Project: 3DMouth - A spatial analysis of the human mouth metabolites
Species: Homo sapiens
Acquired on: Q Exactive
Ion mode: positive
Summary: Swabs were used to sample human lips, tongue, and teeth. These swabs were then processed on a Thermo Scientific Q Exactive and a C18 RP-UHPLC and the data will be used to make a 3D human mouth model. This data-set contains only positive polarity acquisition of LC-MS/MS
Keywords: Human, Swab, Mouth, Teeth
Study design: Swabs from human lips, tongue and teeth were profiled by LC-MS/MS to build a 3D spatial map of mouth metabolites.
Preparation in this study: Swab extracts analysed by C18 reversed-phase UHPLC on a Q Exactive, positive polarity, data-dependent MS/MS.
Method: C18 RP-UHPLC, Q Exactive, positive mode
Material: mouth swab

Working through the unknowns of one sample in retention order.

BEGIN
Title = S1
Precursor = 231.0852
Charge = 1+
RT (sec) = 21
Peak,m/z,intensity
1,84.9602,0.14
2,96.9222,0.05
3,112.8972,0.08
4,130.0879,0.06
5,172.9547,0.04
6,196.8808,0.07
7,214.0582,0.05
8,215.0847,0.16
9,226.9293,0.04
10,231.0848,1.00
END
Tentative composition C9H12N4NaO2+. Another ion of the same compound would help confirm this.

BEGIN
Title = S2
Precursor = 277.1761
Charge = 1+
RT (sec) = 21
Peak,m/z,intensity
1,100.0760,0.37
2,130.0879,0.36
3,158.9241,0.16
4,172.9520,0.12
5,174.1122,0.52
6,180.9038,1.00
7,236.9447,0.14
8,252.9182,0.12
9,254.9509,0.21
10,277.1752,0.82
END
Composition C12H25N2O5+; not identified further. This scan alone may not settle the call.

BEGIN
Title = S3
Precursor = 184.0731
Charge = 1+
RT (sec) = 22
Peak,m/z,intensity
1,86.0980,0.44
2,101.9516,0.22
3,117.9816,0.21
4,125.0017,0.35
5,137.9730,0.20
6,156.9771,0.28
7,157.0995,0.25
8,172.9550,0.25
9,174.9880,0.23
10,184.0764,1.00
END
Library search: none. No confident formula. Low-mass fragments fit 86.0980 C5H12N+. Possible markers: 86.0980 (leucine or isoleucine immonium).
